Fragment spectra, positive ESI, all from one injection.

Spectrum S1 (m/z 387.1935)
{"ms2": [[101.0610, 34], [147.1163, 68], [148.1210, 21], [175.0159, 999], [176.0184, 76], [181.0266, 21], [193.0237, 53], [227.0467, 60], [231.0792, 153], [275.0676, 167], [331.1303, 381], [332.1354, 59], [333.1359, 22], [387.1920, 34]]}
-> Ion formula probably C19H32O6P+. (p = 0.66). Retention time: 353 s.
Possible structures for C19H31O6P [M+H]+ (probability): CC(C)(C)c1ccc(OP2(=O)OCC(CO)(CO)CO2)c(C(C)(C)C)c1 (in silico), p=18%; other, p=82%
Annotated peaks: 387.1920 C19H32O6P+ (precursor); 331.1303 C15H24O6P+ loss of C4H8; 275.0676 C11H16O6P+; 231.0792 C10H16O4P+; 227.0467 C10H12O4P+; 147.1163 C11H15+

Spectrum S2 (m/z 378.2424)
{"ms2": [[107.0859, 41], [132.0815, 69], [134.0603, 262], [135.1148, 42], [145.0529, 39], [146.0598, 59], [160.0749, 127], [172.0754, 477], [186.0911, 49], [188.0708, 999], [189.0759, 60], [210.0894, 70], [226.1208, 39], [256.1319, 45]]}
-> Tentative formulas, best first: C18H37NO5P+ 0.14. Retention time: 354 s.

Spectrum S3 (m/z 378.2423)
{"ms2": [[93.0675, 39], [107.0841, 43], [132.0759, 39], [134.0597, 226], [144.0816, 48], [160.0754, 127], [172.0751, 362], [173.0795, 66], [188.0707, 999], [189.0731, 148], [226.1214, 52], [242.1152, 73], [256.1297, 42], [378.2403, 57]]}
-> Tentative formulas, best first: C17H36N3O4S+ 0.12. Retention time: 355 s.

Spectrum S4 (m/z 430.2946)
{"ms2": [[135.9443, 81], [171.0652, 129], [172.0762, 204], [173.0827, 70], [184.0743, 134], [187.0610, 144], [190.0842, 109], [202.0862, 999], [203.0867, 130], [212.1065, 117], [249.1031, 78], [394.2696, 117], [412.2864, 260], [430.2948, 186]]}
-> Ion formula probably C26H40NO4+. (p = 0.83). Retention time: 364 s.
Annotated peaks: 430.2948 C26H40NO4+ (precursor); 412.2864 C26H38NO3+ loss of H2O; 212.1065 C14H14NO+; 202.0862 C12H12NO2+; 190.0842 C11H12NO2+; 184.0743 C12H10NO+; 173.0827 C8H13O4+; 172.0762 C11H10NO+; 171.0652 C8H11O4+

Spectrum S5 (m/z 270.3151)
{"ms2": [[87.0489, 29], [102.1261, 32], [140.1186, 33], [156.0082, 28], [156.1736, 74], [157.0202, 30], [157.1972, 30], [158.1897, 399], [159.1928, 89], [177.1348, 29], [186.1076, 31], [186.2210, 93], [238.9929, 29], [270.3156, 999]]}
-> Ion formula probably C18H40N+. (p = 0.90). Retention time: 368 s.
Annotated peaks: 186.2210 C12H28N+ loss of C6H12; 158.1897 C10H24N+; 156.1736 C10H22N+; 102.1261 C6H16N+

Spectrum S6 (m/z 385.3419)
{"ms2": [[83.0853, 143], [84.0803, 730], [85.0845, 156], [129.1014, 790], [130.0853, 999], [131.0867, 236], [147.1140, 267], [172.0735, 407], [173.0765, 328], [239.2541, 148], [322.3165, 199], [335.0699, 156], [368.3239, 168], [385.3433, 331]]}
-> [M+H]+ of C22H44N2O3; a weak lead is Lys-C16:0, CCCCCCCCCCCCCCCC(=O)NC(CCCCN)C(=O)O or something close to it. Retention time: 373 s.

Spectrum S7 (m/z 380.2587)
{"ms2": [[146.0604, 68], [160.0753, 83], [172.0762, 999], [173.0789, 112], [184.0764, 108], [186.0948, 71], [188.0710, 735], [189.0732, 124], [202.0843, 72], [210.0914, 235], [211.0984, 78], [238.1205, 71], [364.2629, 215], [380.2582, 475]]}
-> Ion C25H34NO2+, likely [M+H]+ of C25H33NO2; structure open. (p = 0.78). Retention time: 378 s.
Possible structures for C25H33NO2 [M+H]+ (probability): aurachin B, CC(C)=CCCC(C)=CCCC(C)=CCc1c(O)c(C)[n+]([O-])c2ccccc12, p=11%; aurachin C, CC(C)=CCCC(C)=CCCC(C)=CCc1c(C)n(O)c2ccccc2c1=O, p=8%; other, p=81%
Annotated peaks: 380.2582 C25H34NO2+ (precursor); 238.1205 C16H16NO+; 210.0914 C14H12NO+; 202.0843 C12H12NO2+; 188.0710 C11H10NO2+; 184.0764 C12H10NO+; 172.0762 C11H10NO+; 160.0753 C10H10NO+; 146.0604 C9H8NO+

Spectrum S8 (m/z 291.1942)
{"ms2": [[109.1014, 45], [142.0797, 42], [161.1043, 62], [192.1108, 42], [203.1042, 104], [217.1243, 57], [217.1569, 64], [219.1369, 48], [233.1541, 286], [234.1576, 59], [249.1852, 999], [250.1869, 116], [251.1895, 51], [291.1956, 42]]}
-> Ion formula C18H27O3+; adduct and structure open. This scan alone may not settle the call. (p = 0.97). Retention time: 388 s.
Possible structures for C18H26O3 [M+H]+ (probability): Octinoxate, CCCCC(CC)COC(=O)C=Cc1ccc(OC)cc1, p=6%; COc1cc(C)c(OC(C)=O)c2c1C(C)CCC2C(C)C, p=4%; other, p=90%
Annotated peaks: 291.1956 C18H27O3+ (precursor); 249.1852 C16H25O2+ loss of C2H2O; 233.1541 C15H21O2+ loss of C3H6O; 219.1369 C14H19O2+ loss of C4H8O; 217.1569 C15H21O+ loss of C3H6O2; 217.1243 C14H17O2+ loss of C4H10O; 109.1014 C8H13+

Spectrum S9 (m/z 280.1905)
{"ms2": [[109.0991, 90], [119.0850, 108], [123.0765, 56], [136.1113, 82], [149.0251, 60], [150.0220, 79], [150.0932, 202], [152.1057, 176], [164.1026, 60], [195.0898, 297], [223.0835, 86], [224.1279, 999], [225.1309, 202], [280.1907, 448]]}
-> Ion C16H26NO3+, likely [M+H]+ of C16H25NO3; structure open. (p = 0.83). Retention time: 399 s.
Annotated peaks: 280.1907 C16H26NO3+ (precursor); 224.1279 C12H18NO3+ loss of C4H8; 152.1057 C9H14NO+; 150.0932 C9H12NO+; 149.0251 C8H5O3+; 136.1113 C9H14N+; 119.0850 C9H11+

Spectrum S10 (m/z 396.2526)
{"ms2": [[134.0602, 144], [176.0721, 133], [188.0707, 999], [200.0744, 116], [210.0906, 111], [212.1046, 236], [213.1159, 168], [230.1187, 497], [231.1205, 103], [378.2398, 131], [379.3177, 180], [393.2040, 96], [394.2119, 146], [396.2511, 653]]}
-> Ion formula probably C25H34NO3+. (p = 0.77). Retention time: 401 s.
Possible structures for C25H33NO3 [M+H]+ (probability): Aurachin RE, CC(C)=CC(O)CC(C)=CCCC(C)=CCc1c(C)n(O)c2ccccc2c1=O, p=14%; Aurachin A, CC(C)=CCCC(C)=CCCC(C)(O)C1Cc2c(c(C)[n+]([O-])c3ccccc23)O1, p=10%; CC(C)=CCCC(C)=CCCC(C)=CCC1(O)C(=O)C(C)=[N+]([O-])c2ccccc21, p=5%; other, p=71%
Annotated peaks: 396.2511 C25H34NO3+ (precursor); 378.2398 C25H32NO2+ loss of H2O; 230.1187 C14H16NO2+; 212.1046 C14H14NO+; 210.0906 C14H12NO+; 188.0707 C11H10NO2+; 176.0721 C10H10NO2+; 134.0602 C8H8NO+

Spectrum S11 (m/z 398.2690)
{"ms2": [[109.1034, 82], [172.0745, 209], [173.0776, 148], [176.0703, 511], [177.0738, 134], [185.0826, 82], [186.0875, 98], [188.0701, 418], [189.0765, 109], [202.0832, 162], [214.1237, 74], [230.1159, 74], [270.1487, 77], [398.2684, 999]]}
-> Ion formula probably C25H36NO3+. (p = 0.64). Retention time: 409 s.
Annotated peaks: 398.2684 C25H36NO3+ (precursor); 270.1487 C17H20NO2+; 230.1159 C14H16NO2+; 214.1237 C14H16NO+; 188.0701 C11H10NO2+; 176.0703 C10H10NO2+; 172.0745 C11H10NO+

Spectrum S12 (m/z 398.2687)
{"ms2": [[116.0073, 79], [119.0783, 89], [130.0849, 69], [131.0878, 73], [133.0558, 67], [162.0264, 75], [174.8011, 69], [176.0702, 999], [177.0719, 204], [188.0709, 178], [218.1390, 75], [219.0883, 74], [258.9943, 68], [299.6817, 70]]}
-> Ion formula probably C25H36NO3+. (p = 0.63). Retention time: 421 s.
Annotated peaks: 188.0709 C11H10NO2+; 176.0702 C10H10NO2+; 130.0849 C6H12NO2+

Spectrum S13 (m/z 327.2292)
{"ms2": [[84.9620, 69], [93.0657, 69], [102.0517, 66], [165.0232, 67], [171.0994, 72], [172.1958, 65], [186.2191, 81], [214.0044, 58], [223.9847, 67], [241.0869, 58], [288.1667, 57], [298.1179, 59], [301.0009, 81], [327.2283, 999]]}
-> Ion formula probably C22H31O2+. This scan alone may not settle the call. Retention time: 436 s.

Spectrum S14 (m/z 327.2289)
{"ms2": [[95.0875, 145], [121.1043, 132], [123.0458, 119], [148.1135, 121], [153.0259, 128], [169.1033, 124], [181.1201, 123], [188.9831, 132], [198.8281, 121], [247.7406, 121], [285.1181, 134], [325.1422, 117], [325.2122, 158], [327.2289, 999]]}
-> Ion formula C20H32NaO2+; adduct and structure open. This ion alone may not settle the call. Much of the strong signal is not assigned to this ion. Retention time: 450 s.

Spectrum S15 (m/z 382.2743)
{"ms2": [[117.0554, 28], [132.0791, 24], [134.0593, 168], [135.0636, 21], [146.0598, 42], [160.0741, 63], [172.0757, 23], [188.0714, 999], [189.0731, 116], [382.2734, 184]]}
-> Ion C25H36NO2+, likely [M+H]+ of C25H35NO2; structure open. (p = 0.83). Retention time: 464 s.
Possible structures for C25H35NO2 [M+H]+ (probability): CC(C)=CCCC(C)CCCC(C)=CCc1c(C)n(O)c2ccccc2c1=O (in silico), p=11%; other, p=89%
Annotated peaks: 382.2734 C25H36NO2+ (precursor); 188.0714 C11H10NO2+; 160.0741 C10H10NO+; 146.0598 C9H8NO+; 134.0593 C8H8NO+

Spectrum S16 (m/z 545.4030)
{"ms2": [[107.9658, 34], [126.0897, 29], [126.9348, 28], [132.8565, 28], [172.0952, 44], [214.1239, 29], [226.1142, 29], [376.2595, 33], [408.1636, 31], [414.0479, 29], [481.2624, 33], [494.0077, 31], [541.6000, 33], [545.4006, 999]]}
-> Ion formula probably C28H58NaO8+. This ion alone may not settle the call. Retention time: 487 s.

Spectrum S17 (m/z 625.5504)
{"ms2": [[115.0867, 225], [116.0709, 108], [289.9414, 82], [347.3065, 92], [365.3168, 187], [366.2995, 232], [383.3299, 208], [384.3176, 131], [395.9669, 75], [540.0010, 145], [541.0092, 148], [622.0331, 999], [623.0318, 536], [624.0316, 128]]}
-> Ion formula C37H73N2O5+; adduct and structure open. Much of the strong signal is not assigned to this ion. Retention time: 494 s.

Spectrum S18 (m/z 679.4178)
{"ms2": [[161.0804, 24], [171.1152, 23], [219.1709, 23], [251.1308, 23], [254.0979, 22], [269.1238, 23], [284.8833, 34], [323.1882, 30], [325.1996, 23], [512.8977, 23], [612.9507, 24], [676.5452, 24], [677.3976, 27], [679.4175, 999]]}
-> Ion formula C39H60NaO8+; adduct and structure open. Likely class: Benzene and substituted derivatives. This ion alone may not settle the call. (p = 0.91). Retention time: 500 s.
Annotated peaks: 679.4175 C39H60NaO8+ (precursor); 323.1882 C18H27O5+; 269.1238 C10H21O8+; 251.1308 C14H19O4+; 219.1709 C13H24NaO+; 161.0804 C7H13O4+

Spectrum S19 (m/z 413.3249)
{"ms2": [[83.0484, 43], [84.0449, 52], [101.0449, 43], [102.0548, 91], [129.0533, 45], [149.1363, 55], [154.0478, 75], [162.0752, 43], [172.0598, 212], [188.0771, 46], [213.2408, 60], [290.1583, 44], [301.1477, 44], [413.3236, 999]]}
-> Low-mass fragments fit 102.0548 C4H8NO2+. Retention time: 502 s.

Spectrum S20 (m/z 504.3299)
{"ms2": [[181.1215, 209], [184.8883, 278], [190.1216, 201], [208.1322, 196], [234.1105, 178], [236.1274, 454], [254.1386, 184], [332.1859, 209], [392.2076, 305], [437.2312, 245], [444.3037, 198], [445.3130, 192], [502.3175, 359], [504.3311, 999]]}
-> Ion C27H47NNaO6+, likely [M+Na]+ of C27H47NO6; structure open. This scan alone may not settle the call. (p = 0.86). Retention time: 508 s.
Annotated peaks: 504.3311 C27H47NNaO6+ (precursor); 444.3037 C25H43NNaO4+ loss of C2H4O2; 392.2076 C19H31NNaO6+; 332.1859 C17H27NNaO4+

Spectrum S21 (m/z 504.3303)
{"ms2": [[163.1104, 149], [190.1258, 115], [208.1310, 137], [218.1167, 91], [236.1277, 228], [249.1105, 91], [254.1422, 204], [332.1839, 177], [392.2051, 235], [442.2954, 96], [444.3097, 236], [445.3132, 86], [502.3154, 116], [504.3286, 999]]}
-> Ion C27H47NNaO6+, likely [M+Na]+ of C27H47NO6; structure open. This scan alone may not settle the call. (p = 0.85). Retention time: 511 s.
Annotated peaks: 504.3286 C27H47NNaO6+ (precursor); 444.3097 C25H43NNaO4+ loss of C2H4O2; 392.2051 C19H31NNaO6+; 332.1839 C17H27NNaO4+

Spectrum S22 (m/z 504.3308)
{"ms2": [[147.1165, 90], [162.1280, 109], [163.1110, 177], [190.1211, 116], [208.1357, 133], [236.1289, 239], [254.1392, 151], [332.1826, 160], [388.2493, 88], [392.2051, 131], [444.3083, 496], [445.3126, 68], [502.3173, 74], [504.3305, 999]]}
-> Ion formula probably C27H47NNaO6+. (p = 0.61). Retention time: 512 s.
Annotated peaks: 504.3305 C27H47NNaO6+ (precursor); 444.3083 C25H43NNaO4+ loss of C2H4O2; 392.2051 C19H31NNaO6+; 388.2493 C21H35NNaO4+; 332.1826 C17H27NNaO4+; 236.1289 C13H18NO3+; 208.1357 C12H18NO2+; 162.1280 C11H16N+; 147.1165 C11H15+

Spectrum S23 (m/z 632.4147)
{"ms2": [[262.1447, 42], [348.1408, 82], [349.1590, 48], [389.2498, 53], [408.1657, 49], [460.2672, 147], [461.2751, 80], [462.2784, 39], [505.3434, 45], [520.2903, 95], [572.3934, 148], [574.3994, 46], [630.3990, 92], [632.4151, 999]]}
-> Ion formula probably C34H59NNaO8+. This scan alone may not settle the call. (p = 0.73). Retention time: 523 s.
Annotated peaks: 632.4151 C34H59NNaO8+ (precursor); 572.3934 C32H55NNaO6+ loss of C2H4O2; 520.2903 C26H43NNaO8+; 460.2672 C24H39NNaO6+; 408.1657 C18H27NNaO8+; 349.1590 C17H26NaO6+; 348.1408 C16H23NNaO6+; 262.1447 C15H20NO3+

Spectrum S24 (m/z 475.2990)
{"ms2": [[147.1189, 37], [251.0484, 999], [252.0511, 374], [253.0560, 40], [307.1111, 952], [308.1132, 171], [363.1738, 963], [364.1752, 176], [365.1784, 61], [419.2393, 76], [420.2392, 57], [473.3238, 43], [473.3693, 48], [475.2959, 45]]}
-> Ion C28H44O4P+, likely [M+H]+ of C28H43O4P; structure open. (p = 0.88). Retention time: 526 s.
Possible structures for C28H43O4P [M+H]+ (probability): bis(2,4-ditert-butylphenyl) hydrogen phosphate, CC(C)(C)c1ccc(OP(=O)(O)Oc2ccc(C(C)(C)C)cc2C(C)(C)C)c(C(C)(C)C)c1, p=30%; bis(2,6-ditert-butylphenyl) hydrogen phosphate, CC(C)(C)c1cccc(C(C)(C)C)c1OP(=O)(O)Oc1c(C(C)(C)C)cccc1C(C)(C)C, p=7%; CC(C)(C)CC(C)(C)c1ccc(OP(=O)(O)Oc2ccc(C(C)(C)CC(C)(C)C)cc2)cc1, p=4%; bis(3,5-ditert-butylphenyl) hydrogen phosphate, CC(C)(C)c1cc(OP(=O)(O)Oc2cc(C(C)(C)C)cc(C(C)(C)C)c2)cc(C(C)(C)C)c1, p=3%; other, p=56%
Annotated peaks: 475.2959 C28H44O4P+ (precursor); 419.2393 C24H36O4P+ loss of C4H8; 363.1738 C20H28O4P+; 307.1111 C16H20O4P+

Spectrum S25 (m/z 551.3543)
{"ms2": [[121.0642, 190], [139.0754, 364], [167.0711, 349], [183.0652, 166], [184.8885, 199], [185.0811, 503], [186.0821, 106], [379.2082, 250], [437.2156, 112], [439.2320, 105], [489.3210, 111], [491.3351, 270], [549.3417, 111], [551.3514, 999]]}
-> Ion C29H52NaO8+, likely [M+Na]+ of C29H52O8; structure open. This scan alone may not settle the call. (p = 0.76). Retention time: 550 s.
Annotated peaks: 551.3514 C29H52NaO8+ (precursor); 491.3351 C27H48NaO6+ loss of C2H4O2; 439.2320 C21H36NaO8+; 437.2156 C21H34NaO8+; 379.2082 C19H32NaO6+; 185.0811 C9H13O4+; 183.0652 C9H11O4+; 167.0711 C9H11O3+; 139.0754 C8H11O2+

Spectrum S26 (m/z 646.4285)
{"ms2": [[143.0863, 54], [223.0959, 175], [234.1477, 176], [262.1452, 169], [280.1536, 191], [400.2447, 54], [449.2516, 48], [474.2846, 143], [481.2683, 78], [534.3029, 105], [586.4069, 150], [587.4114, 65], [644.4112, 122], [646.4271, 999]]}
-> Ion C35H61NNaO8+, likely [M+Na]+ of C35H61NO8; structure open. This scan alone may not settle the call. (p = 0.71). Retention time: 561 s.
Annotated peaks: 646.4271 C35H61NNaO8+ (precursor); 586.4069 C33H57NNaO6+ loss of C2H4O2; 534.3029 C27H45NNaO8+; 474.2846 C25H41NNaO6+; 400.2447 C22H35NNaO4+; 262.1452 C15H20NO3+; 143.0863 C11H11+

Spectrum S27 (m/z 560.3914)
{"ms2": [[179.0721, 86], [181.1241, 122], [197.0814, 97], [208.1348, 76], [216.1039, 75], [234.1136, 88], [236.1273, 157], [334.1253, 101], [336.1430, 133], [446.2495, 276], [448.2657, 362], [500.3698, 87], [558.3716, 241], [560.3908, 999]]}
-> Ion formula probably C31H55NNaO6+. This scan alone may not settle the call. (p = 0.71). Retention time: 562 s.
Annotated peaks: 560.3908 C31H55NNaO6+ (precursor); 500.3698 C29H51NNaO4+ loss of C2H4O2; 448.2657 C23H39NNaO6+; 446.2495 C23H37NNaO6+; 336.1430 C15H23NNaO6+; 334.1253 C15H21NNaO6+; 234.1136 C13H16NO3+; 216.1039 C13H14NO2+; 208.1348 C12H18NO2+; 197.0814 C10H13O4+; 181.1241 C11H17O2+; 179.0721 C10H11O3+

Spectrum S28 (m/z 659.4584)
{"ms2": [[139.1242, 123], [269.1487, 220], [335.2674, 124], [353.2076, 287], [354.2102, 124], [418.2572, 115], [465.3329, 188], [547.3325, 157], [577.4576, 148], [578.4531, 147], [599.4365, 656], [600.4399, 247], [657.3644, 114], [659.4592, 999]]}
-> Ion C36H64N2NaO7+, likely [M+Na]+ of C36H64N2O7; structure open. This scan alone may not settle the call. (p = 0.81). Retention time: 570 s.
Annotated peaks: 659.4592 C36H64N2NaO7+ (precursor); 599.4365 C34H60N2NaO5+ loss of C2H4O2; 547.3325 C28H48N2NaO7+; 139.1242 C8H15N2+

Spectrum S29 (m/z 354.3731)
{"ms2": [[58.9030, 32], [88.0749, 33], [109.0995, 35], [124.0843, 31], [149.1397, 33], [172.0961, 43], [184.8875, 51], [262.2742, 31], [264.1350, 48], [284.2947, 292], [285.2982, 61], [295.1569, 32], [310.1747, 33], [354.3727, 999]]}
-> Ion C23H48NO+, likely [M+H]+ of C23H47NO; structure open. Retention time: 593 s.

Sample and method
Source given for the study: environmental samples
Instrument: maXis
Preparation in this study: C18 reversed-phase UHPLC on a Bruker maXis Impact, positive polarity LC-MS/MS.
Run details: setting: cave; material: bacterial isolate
Project: Cave Bacteria Metabolic Profiling
Repository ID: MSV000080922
